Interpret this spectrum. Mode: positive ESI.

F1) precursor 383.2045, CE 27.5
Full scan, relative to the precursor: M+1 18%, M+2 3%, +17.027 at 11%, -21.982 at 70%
{66.067:11 80.949:2 81.070:1[C6H9+] 82.946:1 97.006:3 109.102:2[C8H13+] 121.063:2[C6H10NaO+] 123.042:3[C5H8NaO2+] 184.239:1 267.121:6[C12H20NaO5+] 281.137:4[C13H22NaO5+] 327.079:1 327.141:10[C14H24NaO7+] 383.205:100[C18H32NaO7+ precursor]}
Best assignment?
Composition C18H32NaO7+; not identified further. Likely class: Carboxylic acids and derivatives. Observed at 1662 s.

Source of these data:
Source: Homo sapiens
MS platform: Thermo Q Exactive Orbitrap
Material: Adipocyte spheroids
Time: day 12
Strain: TERT-hWA
Extract: ACN phase
Method: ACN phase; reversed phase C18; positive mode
Treatment: adipogenic differentiation cocktail
Data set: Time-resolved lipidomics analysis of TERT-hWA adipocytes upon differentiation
